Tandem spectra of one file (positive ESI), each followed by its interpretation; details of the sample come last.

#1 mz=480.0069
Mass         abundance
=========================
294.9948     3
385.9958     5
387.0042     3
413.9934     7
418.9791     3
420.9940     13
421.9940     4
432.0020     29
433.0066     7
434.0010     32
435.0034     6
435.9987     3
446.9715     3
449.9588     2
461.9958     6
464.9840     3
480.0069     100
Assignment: Reads as metal adduct ion. tR 10.1 min.

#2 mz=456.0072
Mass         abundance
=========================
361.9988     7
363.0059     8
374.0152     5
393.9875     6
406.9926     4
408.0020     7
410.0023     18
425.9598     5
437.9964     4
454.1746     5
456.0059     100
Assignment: Neutral losses: H2O to 437.9964, CH2O2 to 410.0023, CH4S to 408.0020. Ranked ion formulas (unconfirmed): C16H10NO15+ (91% of fragment height); C11H15NNaO15S+ (91% of fragment height); C13H14NO15S+ (91% of fragment height). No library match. tR 10.1 min.

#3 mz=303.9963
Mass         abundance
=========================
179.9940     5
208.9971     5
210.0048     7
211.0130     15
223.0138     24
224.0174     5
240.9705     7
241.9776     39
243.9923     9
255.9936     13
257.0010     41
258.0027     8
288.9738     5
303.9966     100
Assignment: Neutral losses: CH4S to 255.9936. Ranked ion formulas (unconfirmed): C10H10NO6S2+ (95% of fragment height). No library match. tR 11.0 min.

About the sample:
Source: Burkholderia
Acquired on: impact
Run details: medium: LB; extract: ethyl acetate; strain: Burkholderia cenocepacia J2315; time: 24 h
Data set: Burkholderia trimethoprim LB
Tags: Burkholderia, Trimethoprim
